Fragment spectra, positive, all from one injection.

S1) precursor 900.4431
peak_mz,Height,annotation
155.068,0.015,
173.080,0.016,C8H13O4+
217.106,0.026,C10H17O5+
261.131,0.011,C12H21O6+
323.171,0.005,
345.156,0.008,
389.181,0.037,C18H29O9+
433.207,0.116,C20H33O10+
451.224,0.010,C31H31O3+
477.235,0.012,
539.272,0.010,
561.250,0.023,C26H41O13+
605.280,0.045,C28H45O14+
649.303,0.160,C30H49O15+
667.318,0.012,C30H51O16+
693.319,0.010,C28H53O19+
693.338,0.006,
755.360,0.005,
777.353,0.051,
821.383,0.048,C38H61O19+ loss of C2H9NO2
865.403,0.217,C40H65O20+ loss of H2O + NH3
883.418,0.055,C40H67O21+ loss of NH3
894.368,0.008,
897.520,0.007,
900.439,1.000,C40H70NO21+ precursor
Assignment: Tentative composition C40H70NO21+. Confidence 0.59. RT = 0.4 min

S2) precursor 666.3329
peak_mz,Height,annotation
155.070,0.075,C8H11O3+
173.081,0.030,
217.107,0.074,C10H17O5+
261.133,0.010,
389.180,0.034,
433.207,0.040,C20H33O10+
561.258,0.014,
605.280,0.105,C28H45O14+ loss of C2H7NO
649.307,1.000,C30H49O15+ loss of NH3
666.333,0.583,C30H52NO15+ precursor
Assignment: Likely formula C30H48O15 ([M+NH4]+, ion C30H52NO15+). Class: Carboxylic acids and derivatives. Confidence 0.74. RT = 0.4 min.
Ranked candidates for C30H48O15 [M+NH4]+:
O=C1CCCCC(=O)OCCOCCOC(=O)CCCCC(=O)OCCOCCOC(=O)CCCCC(=O)OCCOCCO1 (in silico) (0.20)
other (0.80)

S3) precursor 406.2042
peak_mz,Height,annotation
111.045,0.028,
121.064,0.012,
127.073,0.013,
155.069,0.197,C8H11O3+
173.083,0.067,
217.107,0.060,C10H17O5+
232.981,0.014,
261.132,0.031,
345.152,0.025,
346.089,0.032,
371.163,0.015,
388.179,0.010,
389.140,0.017,
389.180,1.000,C18H29O9+ loss of NH3
389.242,0.012,
406.210,0.255,C18H32NO9+ precursor
Assignment: [M+NH4]+ of C18H28O9; best candidate, uncertain: 1,4,7,14,17-pentaoxacyclotricosane-8,13,18,23-tetrone, O=C1CCCCC(=O)OCCOC(=O)CCCCC(=O)OCCOCCO1. Class: Carboxylic acids and derivatives. Confidence 0.62. RT = 0.5 min.
Ranked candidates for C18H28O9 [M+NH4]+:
1,4,7,14,17-pentaoxacyclotricosane-8,13,18,23-tetrone, O=C1CCCCC(=O)OCCOC(=O)CCCCC(=O)OCCOCCO1 (0.62)
other (0.38)

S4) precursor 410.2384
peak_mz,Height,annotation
89.061,0.027,
101.061,0.011,
111.045,0.017,
113.059,0.013,
113.132,0.013,
127.076,0.006,
133.090,0.018,
137.053,0.010,
145.059,0.017,
147.045,0.009,
149.023,0.113,C8H5O3+
151.094,0.007,
155.069,0.187,C8H11O3+
167.033,0.020,C8H7O4+
173.081,0.121,C8H13O4+
173.098,0.022,
197.112,0.007,
199.097,0.023,C10H15O4+
213.097,0.021,C7H17O7+
216.191,0.032,
217.105,0.128,C10H17O5+
243.126,0.012,
261.133,0.194,C12H21O6+
305.146,0.009,
305.158,0.069,C14H25O7+
333.144,0.016,
349.180,0.007,
349.196,0.013,
357.146,0.023,
357.186,0.010,
375.154,0.017,
375.189,0.014,
393.142,0.007,
393.173,0.032,
393.211,0.454,C18H33O9+ loss of NH3
410.239,1.000,C18H36NO9+ precursor
Assignment: Likely formula C18H32O9 ([M+NH4]+, ion C18H36NO9+). Confidence 0.83. RT = 0.5 min.
Ranked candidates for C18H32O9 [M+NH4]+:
O=C1CCCCC(=O)OCCOCCOCCOCCOCCOCCO1 (in silico) (0.12)
other (0.88)

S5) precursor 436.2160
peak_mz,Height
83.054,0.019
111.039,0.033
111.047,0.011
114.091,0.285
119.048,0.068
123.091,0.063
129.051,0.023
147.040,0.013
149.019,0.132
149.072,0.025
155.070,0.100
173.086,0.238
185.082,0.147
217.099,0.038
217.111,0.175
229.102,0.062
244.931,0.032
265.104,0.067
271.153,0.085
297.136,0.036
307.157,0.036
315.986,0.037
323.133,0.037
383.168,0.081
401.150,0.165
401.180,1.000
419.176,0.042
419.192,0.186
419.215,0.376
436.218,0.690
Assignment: Mass differences fit H2O + NH3 to 401.180. Small ions: 123.091 C7H11N2+. Tentative formulas, best first: C18H31N5NaO6+ (85% of fragment height). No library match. RT = 0.5 min

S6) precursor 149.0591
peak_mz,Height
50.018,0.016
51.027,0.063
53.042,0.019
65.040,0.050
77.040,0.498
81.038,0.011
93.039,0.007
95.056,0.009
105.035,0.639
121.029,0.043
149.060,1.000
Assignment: Tentative composition C9H9O2+. May be an in-source fragment. RT = 0.7 min

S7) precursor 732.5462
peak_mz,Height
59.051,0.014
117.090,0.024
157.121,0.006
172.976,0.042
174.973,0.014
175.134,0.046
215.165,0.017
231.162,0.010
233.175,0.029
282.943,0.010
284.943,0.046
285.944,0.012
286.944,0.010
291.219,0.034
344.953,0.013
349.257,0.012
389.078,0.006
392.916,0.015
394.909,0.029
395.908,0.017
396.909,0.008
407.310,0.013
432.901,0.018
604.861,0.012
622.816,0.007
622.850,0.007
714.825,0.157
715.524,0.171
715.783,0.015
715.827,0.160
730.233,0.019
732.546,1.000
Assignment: Tentative composition C36H78NO13+. RT = 0.9 min

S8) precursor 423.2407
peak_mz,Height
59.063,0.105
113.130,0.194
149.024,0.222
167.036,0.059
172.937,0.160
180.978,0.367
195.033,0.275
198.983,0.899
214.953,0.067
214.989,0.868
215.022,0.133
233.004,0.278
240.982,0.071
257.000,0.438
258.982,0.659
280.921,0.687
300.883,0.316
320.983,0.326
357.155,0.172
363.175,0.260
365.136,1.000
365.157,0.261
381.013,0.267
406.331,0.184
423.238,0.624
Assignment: The ion is C20H39O7S+. Another ion of the same compound would help confirm this. Much of the strong signal is not assigned to this ion. RT = 1.0 min

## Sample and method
This injection: method: positive ion mode; run type: standard; material: lipid standards
Project: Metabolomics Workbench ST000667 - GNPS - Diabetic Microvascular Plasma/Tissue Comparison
